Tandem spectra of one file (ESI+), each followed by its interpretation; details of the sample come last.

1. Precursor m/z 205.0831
VERY STRONG [over 50%]	147.042 [C7H8NaO2+ (loss of C3H6O)]	188.070	205.083 [precursor]
STRONG [20 to 50%]	146.060
MEDIUM [5 to 20%]	123.082	144.082	147.082	148.046	149.096	151.077	178.052	189.076
WEAK [up to 5%]	109.065 [C7H9O+ (loss of C3H5NaO2)]	118.066
What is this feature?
Tentative composition C10H14NaO3+. It comes off at 78 s.

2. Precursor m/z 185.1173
VERY STRONG [over 50%]	85.065 [C5H9O+ (loss of C5H8O2)]	107.086 [C8H11+ (loss of C2H6O3)]	109.065 [C7H9O+ (loss of C3H8O2)]	125.096 [C8H13O+ (loss of C2H4O2)]	163.940	167.106 [C10H15O2+ (loss of H2O)]	181.951
STRONG [20 to 50%]	90.948	95.086 [C7H11+ (loss of C3H6O3)]	105.935	117.980	123.081 [C8H11O+ (loss of C2H6O2)]	123.945	125.060 [C7H9O2+ (loss of C3H8O)]	128.951	146.961	149.096 [C10H13O+ (loss of 2 H2O)]	153.055
Identity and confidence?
Likely formula C10H16O3 ([M+H]+, ion C10H17O3+). It comes off at 79 s.
Possible structures for C10H16O3 [M+H]+ (probability): 3-isopropenyl-6-oxoheptanoic acid, C=C(C)C(CCC(C)=O)CC(=O)O 14%; none of these 86%

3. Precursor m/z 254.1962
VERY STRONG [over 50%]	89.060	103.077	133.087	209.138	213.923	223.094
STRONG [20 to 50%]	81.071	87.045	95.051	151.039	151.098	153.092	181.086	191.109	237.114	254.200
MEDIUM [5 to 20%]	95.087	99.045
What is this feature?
Tentative composition C11H28NO5+. A better scan would help confirm this. It comes off at 83 s.

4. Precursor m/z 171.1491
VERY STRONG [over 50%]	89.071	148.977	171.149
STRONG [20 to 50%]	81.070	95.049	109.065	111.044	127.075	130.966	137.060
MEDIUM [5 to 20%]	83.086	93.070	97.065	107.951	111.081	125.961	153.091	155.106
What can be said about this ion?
Tentative composition C9H19N2O+. Some main peaks are unassigned, so the spectrum may be mixed. It comes off at 84 s.

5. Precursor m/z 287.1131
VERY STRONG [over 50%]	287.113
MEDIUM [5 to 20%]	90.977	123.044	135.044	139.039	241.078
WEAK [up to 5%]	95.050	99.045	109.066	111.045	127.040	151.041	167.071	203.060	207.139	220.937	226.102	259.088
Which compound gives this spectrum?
Tentative composition C13H19O7+. It comes off at 86 s.

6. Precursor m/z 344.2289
VERY STRONG [over 50%]	87.044 [C4H7O2+]	89.060 [C4H9O2+]
STRONG [20 to 50%]	123.046	133.086 [C6H13O3+]	165.056	175.096 [C8H15O4+ (loss of C6H19NO4)]	175.121	193.049	283.180
MEDIUM [5 to 20%]	86.097	140.068	144.103	177.115	181.052	182.027	182.054	263.151	313.109
Identity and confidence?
Tentative composition C14H34NO8+. A better scan would help confirm this. It comes off at 86 s.

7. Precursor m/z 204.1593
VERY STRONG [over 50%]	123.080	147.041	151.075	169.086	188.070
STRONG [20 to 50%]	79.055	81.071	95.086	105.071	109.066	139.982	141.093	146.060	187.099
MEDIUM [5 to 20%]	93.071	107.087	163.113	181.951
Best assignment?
Tentative composition C10H22NO3+. Some main peaks are unassigned, so the spectrum may be mixed. It comes off at 87 s.

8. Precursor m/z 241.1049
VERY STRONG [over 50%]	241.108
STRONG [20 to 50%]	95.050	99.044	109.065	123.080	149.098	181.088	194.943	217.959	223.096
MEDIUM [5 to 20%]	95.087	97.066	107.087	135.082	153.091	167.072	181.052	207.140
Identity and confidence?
Small ions: 99.044 C5H7O2+. It comes off at 87 s.

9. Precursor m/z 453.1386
VERY STRONG [over 50%]	123.044 [C7H7O2+]	139.039 [C7H7O3+]
STRONG [20 to 50%]	165.054 [C9H9O3+]	291.086 [C15H15O6+ (loss of C6H10O5)]
MEDIUM [5 to 20%]	85.029 [C4H5O2+]	124.049	140.044	140.070	147.044 [C9H7O2+]	292.094
WEAK [up to 5%]	151.040	163.041	207.067	223.095
Identity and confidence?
[M+H]+ of C21H24O11; a weak lead is Catechin 7-O-glucopyranoside, OCC1OC(Oc2cc(O)c3c(c2)OC(c2ccc(O)c(O)c2)C(O)C3)C(O)C(O)C1O or something close to it. Class: Flavonoids. It comes off at 89 s.
Possible structures for C21H24O11 [M+H]+ (probability): Catechin 7-O-glucopyranoside, OCC1OC(Oc2cc(O)c3c(c2)OC(c2ccc(O)c(O)c2)C(O)C3)C(O)C(O)C1O 50%; Catechin-5-O-glucoside, OCC1OC(Oc2cc(O)cc3c2CC(O)C(c2ccc(O)c(O)c2)O3)C(O)C(O)C1O 17%; Catechin 4'-O-glucopyranoside, OCC1OC(Oc2ccc(C3Oc4cc(O)cc(O)c4CC3O)cc2O)C(O)C(O)C1O 7%; Catechin 3'-glucoside, OCC1OC(Oc2cc(C3Oc4cc(O)cc(O)c4CC3O)ccc2O)C(O)C(O)C1O 5%; none of these 21%

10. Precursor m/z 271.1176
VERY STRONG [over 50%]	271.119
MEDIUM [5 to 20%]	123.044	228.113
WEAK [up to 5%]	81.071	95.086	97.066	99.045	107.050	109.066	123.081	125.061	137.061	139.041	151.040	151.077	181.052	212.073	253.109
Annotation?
Neutral losses: HNCO to 228.113, C6H10O4 to 125.061, C6H10O5 to 109.066, C6H8O6 to 95.086. Small ions: 123.081 C8H11O+, 123.044 C7H7O2+. It comes off at 91 s.

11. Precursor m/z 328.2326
VERY STRONG [over 50%]	89.060 [C4H9O2+]	133.086 [C6H13O3+ (loss of C8H21NO4)]	283.175 [C12H27O7+ (loss of C2H7N)]
STRONG [20 to 50%]	177.112 [C8H17O4+ (loss of C6H17NO3)]
MEDIUM [5 to 20%]	134.089	284.178	328.232 [precursor]
WEAK [up to 5%]	195.122 [C8H19O5+ (loss of C6H15NO2)]	239.148 [C10H23O6+ (loss of C4H11NO)]
Best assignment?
[M+NH4]+ of C14H30O7; best candidate, uncertain: CCOCCOCCOCCOCCOCCOCCO. Class: Organooxygen compounds. It comes off at 92 s.
Possible structures for C14H30O7 [M+NH4]+ (probability): CCOCCOCCOCCOCCOCCOCCO 62%; none of these 38%

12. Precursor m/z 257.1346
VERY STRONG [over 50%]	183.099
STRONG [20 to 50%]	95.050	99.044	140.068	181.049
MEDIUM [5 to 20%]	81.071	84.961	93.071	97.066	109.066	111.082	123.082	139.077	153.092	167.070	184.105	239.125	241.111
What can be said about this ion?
Neutral losses: H2O to 239.125. It comes off at 93 s.

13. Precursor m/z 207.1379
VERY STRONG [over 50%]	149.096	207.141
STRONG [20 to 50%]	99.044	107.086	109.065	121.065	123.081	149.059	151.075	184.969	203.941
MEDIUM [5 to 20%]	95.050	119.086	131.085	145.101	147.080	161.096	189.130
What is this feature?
Neutral losses: C2H6O to 161.096, C4H8 to 151.075. Small ions: 149.096 C10H13O+, 145.101 C11H13+, 131.085 C10H11+, 123.081 C8H11O+, 121.065 C8H9O+, 119.086 C9H11+, 109.065 C7H9O+, 107.086 C8H11+, 99.044 C5H7O2+. It comes off at 93 s.

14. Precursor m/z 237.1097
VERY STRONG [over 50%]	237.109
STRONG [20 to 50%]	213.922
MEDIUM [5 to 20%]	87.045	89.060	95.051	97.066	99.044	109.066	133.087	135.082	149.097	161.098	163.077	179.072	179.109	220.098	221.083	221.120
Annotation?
Tentative composition C11H18NaO4+. A better scan would help confirm this. It comes off at 93 s.

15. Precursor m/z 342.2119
VERY STRONG [over 50%]	181.049 [C9H9O4+ (loss of C5H23NO4)]
MEDIUM [5 to 20%]	81.034 [C5H5O+]	87.044 [C4H7O2+]	89.060 [C4H9O2+]	103.039 [C4H7O3+]	133.086 [C6H13O3+]	155.070 [C8H11O3+ (loss of C6H21NO5)]	182.053	283.175 [C12H27O7+ (loss of C2H5NO)]	297.154 [C12H25O8+ (loss of C2H7N)]	325.092
WEAK [up to 5%]	85.029 [C4H5O2+]	109.028 [C6H5O2+]	140.047	140.070	163.075 [C10H11O2+ (loss of C4H21NO6)]
Identity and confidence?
Tentative composition C14H32NO8+. It comes off at 93 s.

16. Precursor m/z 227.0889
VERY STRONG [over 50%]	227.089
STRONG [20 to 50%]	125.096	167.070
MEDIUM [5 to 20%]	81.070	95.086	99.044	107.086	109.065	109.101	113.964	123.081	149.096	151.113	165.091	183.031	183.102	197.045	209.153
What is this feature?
The ion is C9H16NaO5+. This ion alone may not settle the call. It comes off at 94 s.

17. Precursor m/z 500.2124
VERY STRONG [over 50%]	137.060 [C8H9O2+]
MEDIUM [5 to 20%]	138.063	140.068
What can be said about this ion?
[M+NH4]+ of C23H30O11; a weak lead is COc1cc(C(CO)C(O)c2ccc(OC3OC(CO)C(O)C(O)C3O)c(OC)c2)ccc1O or something close to it. It comes off at 95 s.
Possible structures for C23H30O11 [M+NH4]+ (probability): Hovetrichoside A, COc1cc(C(CO)C(OC2OC(CO)C(O)C(O)C2O)c2ccc(O)c(OC)c2)ccc1O 12%; COc1cc(C(CO)C(O)c2ccc(OC3OC(CO)C(O)C(O)C3O)c(OC)c2)ccc1O 11%; none of these 77%

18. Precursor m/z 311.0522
VERY STRONG [over 50%]	139.039 [C7H7O3+ (loss of C8H5NaO3)]	151.039 [C8H7O3+ (loss of C7H5NaO3)]	173.021 [C8H6NaO3+ (loss of C7H6O3)]	311.052 [precursor]
STRONG [20 to 50%]	85.030	103.039 [C4H7O3+]	181.086	221.081	293.141
MEDIUM [5 to 20%]	99.045	123.044 [C7H7O2+ (loss of C8H5NaO4)]	127.040 [C6H7O3+ (loss of C9H5NaO3)]	140.044	183.064	197.082	221.168	266.189	293.106
Which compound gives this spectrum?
Likely formula C15H12O6 ([M+Na]+, ion C15H12NaO6+). This ion alone may not settle the call. It comes off at 98 s.

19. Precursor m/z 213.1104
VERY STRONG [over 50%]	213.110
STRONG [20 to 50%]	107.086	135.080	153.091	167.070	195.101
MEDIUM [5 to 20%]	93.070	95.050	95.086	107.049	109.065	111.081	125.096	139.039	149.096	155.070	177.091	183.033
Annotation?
Tentative composition C9H18NaO4+. The call may need more than this one scan. It comes off at 99 s.

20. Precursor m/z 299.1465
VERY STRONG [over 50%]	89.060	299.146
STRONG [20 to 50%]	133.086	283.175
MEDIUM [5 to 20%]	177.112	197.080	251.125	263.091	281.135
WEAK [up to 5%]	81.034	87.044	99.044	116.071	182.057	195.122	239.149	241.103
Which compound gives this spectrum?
Small ions: 133.086 C6H13O3+, 116.071 C5H10NO2+, 89.060 C4H9O2+, 87.044 C4H7O2+, 81.034 C5H5O+. It comes off at 100 s.

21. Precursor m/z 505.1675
VERY STRONG [over 50%]	203.052 [C6H12NaO6+]	505.167 [precursor]
MEDIUM [5 to 20%]	137.060 [C8H9O2+]	139.040	185.083	204.056	325.103 [C17H18NaO5+ (loss of C6H12O6)]
Identity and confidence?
[M+Na]+ of C23H30O11; a weak lead is Hovetrichoside A, COc1cc(C(CO)C(OC2OC(CO)C(O)C(O)C2O)c2ccc(O)c(OC)c2)ccc1O or something close to it. Class: Stilbenes. It comes off at 100 s.
Possible structures for C23H30O11 [M+Na]+ (probability): Hovetrichoside A, COc1cc(C(CO)C(OC2OC(CO)C(O)C(O)C2O)c2ccc(O)c(OC)c2)ccc1O 62%; none of these 38%

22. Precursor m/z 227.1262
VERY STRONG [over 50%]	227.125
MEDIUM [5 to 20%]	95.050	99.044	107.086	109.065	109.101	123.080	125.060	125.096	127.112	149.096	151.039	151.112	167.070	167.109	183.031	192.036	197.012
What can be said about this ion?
The ion is C10H20NaO4+. May be an in-source fragment. It comes off at 101 s.

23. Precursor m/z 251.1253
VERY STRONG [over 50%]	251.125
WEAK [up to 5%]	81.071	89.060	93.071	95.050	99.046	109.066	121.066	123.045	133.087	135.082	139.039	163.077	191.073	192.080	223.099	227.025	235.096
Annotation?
Tentative composition C12H20NaO4+. A better scan would help confirm this. It comes off at 101 s.

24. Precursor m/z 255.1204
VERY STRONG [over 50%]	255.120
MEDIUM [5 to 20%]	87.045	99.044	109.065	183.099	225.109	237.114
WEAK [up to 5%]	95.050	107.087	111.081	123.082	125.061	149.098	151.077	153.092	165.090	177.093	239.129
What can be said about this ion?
Tentative composition C11H20NaO5+. This ion alone may not settle the call. It comes off at 101 s.

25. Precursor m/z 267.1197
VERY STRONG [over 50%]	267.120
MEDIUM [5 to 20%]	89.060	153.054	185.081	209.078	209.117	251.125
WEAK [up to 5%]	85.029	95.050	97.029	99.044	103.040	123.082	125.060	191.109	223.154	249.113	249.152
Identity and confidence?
Tentative composition C12H20NaO5+. It comes off at 102 s.

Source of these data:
Listed for the study as a whole: Homo sapiens, environmental samples
Instrument: Orbitrap (Q-Exactive)
Preparation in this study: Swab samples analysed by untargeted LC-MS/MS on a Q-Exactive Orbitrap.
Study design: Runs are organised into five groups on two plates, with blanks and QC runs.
Material: swab
MassIVE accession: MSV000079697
